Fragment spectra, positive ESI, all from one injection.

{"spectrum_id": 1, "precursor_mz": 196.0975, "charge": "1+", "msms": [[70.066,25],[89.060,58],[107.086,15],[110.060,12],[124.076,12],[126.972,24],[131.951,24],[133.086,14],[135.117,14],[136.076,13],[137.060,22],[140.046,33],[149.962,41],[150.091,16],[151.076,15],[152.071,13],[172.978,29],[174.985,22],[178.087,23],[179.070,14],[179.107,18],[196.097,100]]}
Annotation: Ion formula probably C10H14NO3+. It comes off at 48 s.

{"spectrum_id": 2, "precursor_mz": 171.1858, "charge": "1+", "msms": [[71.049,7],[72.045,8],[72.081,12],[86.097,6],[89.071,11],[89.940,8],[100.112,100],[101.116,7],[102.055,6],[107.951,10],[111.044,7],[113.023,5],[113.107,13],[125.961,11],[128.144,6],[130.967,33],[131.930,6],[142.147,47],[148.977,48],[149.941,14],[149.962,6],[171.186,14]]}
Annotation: Likely formula C10H22N2 ([M+H]+, ion C10H23N2+). Estimated probability 0.85. It comes off at 47 s.
Assigned peaks: m/z 72.081 C4H10N+ (C6H13N lost); m/z 86.097 C5H12N+ (C5H11N lost); m/z 100.112 C6H14N+ (C4H9N lost); m/z 113.107 C6H13N2+ (C4H10 lost); m/z 128.144 C8H18N+ (C2H5N lost); m/z 171.186 C10H23N2+ (precursor)
Chance of each structure for C10H22N2 [M+H]+: N,N,N',N'-tetraethylethene-1,2-diamine, CCN(C=CN(CC)CC)CC (17%); something else (83%)

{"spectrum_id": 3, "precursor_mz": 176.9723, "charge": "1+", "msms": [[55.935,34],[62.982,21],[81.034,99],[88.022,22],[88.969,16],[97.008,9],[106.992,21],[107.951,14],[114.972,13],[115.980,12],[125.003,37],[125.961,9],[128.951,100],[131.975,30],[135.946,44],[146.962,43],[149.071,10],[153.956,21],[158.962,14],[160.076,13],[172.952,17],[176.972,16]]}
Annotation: Reads as inorganic or metal-containing ion. Estimated probability 0.80. It comes off at 38 s.

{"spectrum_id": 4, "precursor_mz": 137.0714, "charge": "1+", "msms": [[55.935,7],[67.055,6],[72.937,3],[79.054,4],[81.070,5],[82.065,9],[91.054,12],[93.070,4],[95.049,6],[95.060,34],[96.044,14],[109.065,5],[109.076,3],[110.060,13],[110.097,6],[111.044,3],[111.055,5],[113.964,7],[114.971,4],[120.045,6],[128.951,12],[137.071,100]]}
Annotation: Ion formula probably C7H9N2O+. A better scan would help confirm this. Estimated probability 0.89. It comes off at 48 s.
Assigned peaks: m/z 67.055 C5H7+ (C2H2N2O lost); m/z 79.054 C6H7+ (CH2N2O lost); m/z 81.070 C6H9+ (CN2O lost); m/z 82.065 C5H8N+ (C2HNO lost); m/z 95.049 C6H7O+ (CH2N2 lost); m/z 95.060 C5H7N2+ (C2H2O lost); m/z 96.044 C5H6NO+ (C2H3N lost); m/z 109.076 C6H9N2+ (CO lost); m/z 110.060 C6H8NO+ (HCN lost); m/z 111.055 C5H7N2O+ (C2H2 lost); m/z 120.045 C7H6NO+ (NH3 lost); m/z 137.071 C7H9N2O+ (precursor)

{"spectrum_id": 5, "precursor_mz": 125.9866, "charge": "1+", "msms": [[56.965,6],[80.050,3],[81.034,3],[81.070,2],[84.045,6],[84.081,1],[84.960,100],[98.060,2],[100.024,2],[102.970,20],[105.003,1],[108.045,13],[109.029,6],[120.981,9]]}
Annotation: Reads as calcium adduct ion (CaC3H4NO2+). Estimated probability 0.65. It comes off at 38 s.

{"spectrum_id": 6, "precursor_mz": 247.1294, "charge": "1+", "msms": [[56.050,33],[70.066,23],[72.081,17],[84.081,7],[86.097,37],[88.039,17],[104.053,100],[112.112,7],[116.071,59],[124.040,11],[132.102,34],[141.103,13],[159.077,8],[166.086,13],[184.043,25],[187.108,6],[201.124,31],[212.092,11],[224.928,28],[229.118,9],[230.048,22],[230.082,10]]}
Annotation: The ion is C10H19N2O5+. Class: Carboxylic acids and derivatives. Estimated probability 1.00. It comes off at 36 s.
Assigned peaks: m/z 56.050 C3H6N+; m/z 70.066 C4H8N+; m/z 72.081 C4H10N+; m/z 84.081 C5H10N+; m/z 86.097 C5H12N+; m/z 88.039 C3H6NO2+; m/z 112.112 C7H14N+; m/z 116.071 C5H10NO2+; m/z 124.040 C6H6NO2+; m/z 132.102 C6H14NO2+; m/z 141.103 C7H13N2O+; m/z 159.077 C6H11N2O3+ (C4H8O2 lost); m/z 166.086 C9H12NO2+ (CH7NO3 lost); m/z 187.108 C8H15N2O3+ (C2H4O2 lost); m/z 201.124 C9H17N2O3+ (CH2O2 lost); m/z 212.092 C10H14NO4+ (H2O + NH3 lost); m/z 229.118 C10H17N2O4+ (H2O lost)

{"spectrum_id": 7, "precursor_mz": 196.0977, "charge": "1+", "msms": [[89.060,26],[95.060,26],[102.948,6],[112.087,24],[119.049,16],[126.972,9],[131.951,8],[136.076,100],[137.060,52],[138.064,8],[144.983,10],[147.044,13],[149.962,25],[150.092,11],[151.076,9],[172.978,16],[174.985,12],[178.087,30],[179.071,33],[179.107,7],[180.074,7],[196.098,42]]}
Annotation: Ion formula probably C10H14NO3+. Estimated probability 0.78. It comes off at 38 s.
Assigned peaks: m/z 89.060 C4H9O2+; m/z 119.049 C8H7O+ (C2H7NO2 lost); m/z 136.076 C8H10NO+ (C2H4O2 lost); m/z 137.060 C8H9O2+ (C2H5NO lost); m/z 147.044 C9H7O2+ (CH7NO lost); m/z 150.092 C9H12NO+ (CH2O2 lost); m/z 151.076 C9H11O2+ (CH3NO lost); m/z 178.087 C10H12NO2+ (H2O lost); m/z 179.071 C10H11O3+ (NH3 lost); m/z 196.098 C10H14NO3+ (precursor)
Chance of each structure for C10H13NO3 [M+H]+: Tyrosine methyl ester, COC(=O)C(N)Cc1ccc(O)cc1 (26%); something else (74%)

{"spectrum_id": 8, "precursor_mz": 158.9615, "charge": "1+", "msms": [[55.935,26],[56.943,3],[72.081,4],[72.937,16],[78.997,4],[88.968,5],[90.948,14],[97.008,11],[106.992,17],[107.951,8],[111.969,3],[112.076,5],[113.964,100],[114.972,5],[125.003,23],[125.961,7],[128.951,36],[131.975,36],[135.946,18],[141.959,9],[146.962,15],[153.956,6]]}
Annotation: Reads as inorganic or metal-containing ion. Estimated probability 0.80. It comes off at 53 s.

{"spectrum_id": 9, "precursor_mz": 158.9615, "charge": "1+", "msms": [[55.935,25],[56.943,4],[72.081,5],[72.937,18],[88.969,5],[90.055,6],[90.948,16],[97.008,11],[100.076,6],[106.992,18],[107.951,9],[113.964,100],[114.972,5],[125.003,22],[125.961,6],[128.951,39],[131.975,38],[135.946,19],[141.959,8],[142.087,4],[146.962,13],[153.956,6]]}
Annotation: Reads as inorganic or metal-containing ion. Estimated probability 0.80. It comes off at 39 s.

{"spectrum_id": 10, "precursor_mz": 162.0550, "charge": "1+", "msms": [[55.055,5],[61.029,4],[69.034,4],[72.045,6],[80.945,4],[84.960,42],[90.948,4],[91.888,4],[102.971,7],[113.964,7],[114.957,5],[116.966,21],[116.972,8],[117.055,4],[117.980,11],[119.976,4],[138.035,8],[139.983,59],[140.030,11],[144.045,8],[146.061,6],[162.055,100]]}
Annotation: Ion formula probably C9H8NO2+. Some main peaks are unassigned, so the spectrum may be mixed. It comes off at 42 s.

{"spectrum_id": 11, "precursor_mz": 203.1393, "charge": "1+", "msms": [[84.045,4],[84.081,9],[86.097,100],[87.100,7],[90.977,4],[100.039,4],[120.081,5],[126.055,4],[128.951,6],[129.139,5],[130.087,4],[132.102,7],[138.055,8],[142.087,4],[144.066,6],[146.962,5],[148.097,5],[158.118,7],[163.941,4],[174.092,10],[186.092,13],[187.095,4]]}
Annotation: Likely formula C9H18N2O3 ([M+H]+, ion C9H19N2O3+). Class: Carboxylic acids and derivatives. Estimated probability 0.81. It comes off at 41 s.
Assigned peaks: m/z 84.045 C4H6NO+; m/z 84.081 C5H10N+; m/z 86.097 C5H12N+; m/z 120.081 C8H10N+ (CH9NO3 lost); m/z 126.055 C6H8NO2+ (C3H11NO lost); m/z 129.139 C7H17N2+ (C2H2O3 lost); m/z 132.102 C6H14NO2+ (C3H5NO lost); m/z 144.066 C6H10NO3+ (C3H9N lost); m/z 148.097 C6H14NO3+ (C3H5N lost); m/z 158.118 C8H16NO2+ (CH3NO lost)
Chance of each structure for C9H18N2O3 [M+H]+: Leu-ala, CC(C)CC(N)C(=O)NC(C)C(=O)O (11%); Ala-Ile, CCC(C)C(NC(=O)C(C)N)C(=O)O (6%); Ala-Leu, CC(C)CC(NC(=O)C(C)N)C(=O)O (4%); something else (79%)

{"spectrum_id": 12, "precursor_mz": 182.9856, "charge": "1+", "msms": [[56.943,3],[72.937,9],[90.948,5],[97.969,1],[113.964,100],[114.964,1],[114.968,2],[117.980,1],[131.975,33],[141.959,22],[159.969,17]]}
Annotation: Reads as inorganic or metal-containing ion. Estimated probability 0.80. It comes off at 47 s.

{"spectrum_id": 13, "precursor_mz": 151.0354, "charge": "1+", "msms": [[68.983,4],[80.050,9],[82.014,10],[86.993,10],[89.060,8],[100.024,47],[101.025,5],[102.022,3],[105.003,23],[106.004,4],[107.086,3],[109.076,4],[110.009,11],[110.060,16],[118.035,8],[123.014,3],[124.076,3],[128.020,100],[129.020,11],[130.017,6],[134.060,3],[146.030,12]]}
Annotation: Reads as magnesium adduct ion (MgC5H7N2O2+). Estimated probability 0.79. It comes off at 50 s.

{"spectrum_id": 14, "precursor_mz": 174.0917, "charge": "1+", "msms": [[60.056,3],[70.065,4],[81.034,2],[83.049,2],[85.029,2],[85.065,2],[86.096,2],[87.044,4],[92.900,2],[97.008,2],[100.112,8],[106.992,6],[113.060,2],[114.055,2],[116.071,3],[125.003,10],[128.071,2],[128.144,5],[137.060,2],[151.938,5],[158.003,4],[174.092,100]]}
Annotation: Ion formula probably C11H12NO+. A better scan would help confirm this. It comes off at 45 s.

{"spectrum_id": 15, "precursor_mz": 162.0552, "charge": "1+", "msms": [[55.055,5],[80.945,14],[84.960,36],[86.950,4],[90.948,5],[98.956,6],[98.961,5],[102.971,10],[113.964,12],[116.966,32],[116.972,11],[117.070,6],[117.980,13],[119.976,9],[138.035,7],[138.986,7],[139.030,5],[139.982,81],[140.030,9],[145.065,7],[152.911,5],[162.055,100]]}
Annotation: Ion formula probably C9H8NO2+. Some main peaks are unassigned, so the spectrum may be mixed. It comes off at 53 s.

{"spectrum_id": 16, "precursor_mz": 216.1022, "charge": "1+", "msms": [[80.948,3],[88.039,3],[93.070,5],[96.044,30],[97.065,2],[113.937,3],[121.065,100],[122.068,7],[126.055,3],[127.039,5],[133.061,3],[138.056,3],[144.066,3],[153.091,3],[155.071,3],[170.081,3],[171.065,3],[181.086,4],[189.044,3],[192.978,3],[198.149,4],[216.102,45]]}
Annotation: Likely formula C13H13NO2 ([M+H]+, ion C13H14NO2+). Estimated probability 0.77. It comes off at 51 s.
Assigned peaks: m/z 93.070 C7H9+; m/z 96.044 C5H6NO+; m/z 121.065 C8H9O+ (C5H5NO lost); m/z 216.102 C13H14NO2+ (precursor)

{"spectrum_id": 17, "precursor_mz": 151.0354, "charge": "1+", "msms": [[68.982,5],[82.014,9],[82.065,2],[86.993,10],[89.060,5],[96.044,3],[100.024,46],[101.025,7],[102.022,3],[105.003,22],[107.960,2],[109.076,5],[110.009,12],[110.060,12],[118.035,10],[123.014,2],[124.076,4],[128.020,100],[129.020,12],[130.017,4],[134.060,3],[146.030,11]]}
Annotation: Reads as magnesium adduct ion (MgC5H7N2O2+). Estimated probability 0.79. It comes off at 39 s.

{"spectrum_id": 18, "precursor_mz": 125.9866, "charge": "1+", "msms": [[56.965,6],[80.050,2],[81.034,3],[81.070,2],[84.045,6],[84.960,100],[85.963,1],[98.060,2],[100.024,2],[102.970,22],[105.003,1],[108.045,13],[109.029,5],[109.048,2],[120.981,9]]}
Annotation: Reads as calcium adduct ion (CaC3H4NO2+). Estimated probability 0.65. It comes off at 49 s.

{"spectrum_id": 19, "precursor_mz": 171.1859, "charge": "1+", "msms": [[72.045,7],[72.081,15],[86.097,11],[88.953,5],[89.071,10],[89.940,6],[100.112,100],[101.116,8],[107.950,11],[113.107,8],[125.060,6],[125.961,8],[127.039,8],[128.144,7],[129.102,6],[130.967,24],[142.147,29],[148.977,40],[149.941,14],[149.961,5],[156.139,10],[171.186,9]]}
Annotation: Likely formula C10H22N2 ([M+H]+, ion C10H23N2+). Estimated probability 0.86. It comes off at 37 s.
Assigned peaks: m/z 72.081 C4H10N+ (C6H13N lost); m/z 86.097 C5H12N+ (C5H11N lost); m/z 100.112 C6H14N+ (C4H9N lost); m/z 113.107 C6H13N2+ (C4H10 lost); m/z 128.144 C8H18N+ (C2H5N lost); m/z 171.186 C10H23N2+ (precursor)
Chance of each structure for C10H22N2 [M+H]+: N,N,N',N'-tetraethylethene-1,2-diamine, CCN(C=CN(CC)CC)CC (17%); something else (83%)

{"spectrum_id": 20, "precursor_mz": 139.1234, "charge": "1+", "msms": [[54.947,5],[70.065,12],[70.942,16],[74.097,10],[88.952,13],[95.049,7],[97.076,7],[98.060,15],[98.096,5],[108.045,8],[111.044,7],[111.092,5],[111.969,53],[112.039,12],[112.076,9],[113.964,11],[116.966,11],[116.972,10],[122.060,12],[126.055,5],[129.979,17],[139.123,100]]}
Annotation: Ion formula probably C8H15N2+. The call may need more than this one scan. Some main peaks are unassigned, so the spectrum may be mixed. It comes off at 37 s.

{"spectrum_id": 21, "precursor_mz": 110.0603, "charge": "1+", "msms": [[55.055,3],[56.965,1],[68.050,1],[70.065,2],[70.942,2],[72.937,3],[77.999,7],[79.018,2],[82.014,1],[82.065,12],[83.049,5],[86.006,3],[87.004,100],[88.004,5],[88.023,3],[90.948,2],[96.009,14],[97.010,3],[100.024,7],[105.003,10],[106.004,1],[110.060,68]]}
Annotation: Ion formula probably C6H8NO+. A better scan would help confirm this. Some main peaks are unassigned, so the spectrum may be mixed. It comes off at 53 s.

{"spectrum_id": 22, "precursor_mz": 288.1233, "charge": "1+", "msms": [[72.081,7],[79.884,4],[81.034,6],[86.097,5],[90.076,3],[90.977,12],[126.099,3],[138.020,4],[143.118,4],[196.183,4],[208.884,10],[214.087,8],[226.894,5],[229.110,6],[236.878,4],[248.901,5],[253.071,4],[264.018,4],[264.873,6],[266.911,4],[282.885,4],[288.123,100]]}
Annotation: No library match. No formula scored well. Low-mass fragments fit 143.118 C7H15N2O+, 86.097 C5H12N+, 81.034 C5H5O+, 72.081 C4H10N+. It comes off at 49 s.

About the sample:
Species: Homo sapiens
Mass spectrometer: Q Exactive
Preparation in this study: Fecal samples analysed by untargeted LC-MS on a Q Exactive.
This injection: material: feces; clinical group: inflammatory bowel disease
Study: IBD Stool Samples Metabolomics
Keywords: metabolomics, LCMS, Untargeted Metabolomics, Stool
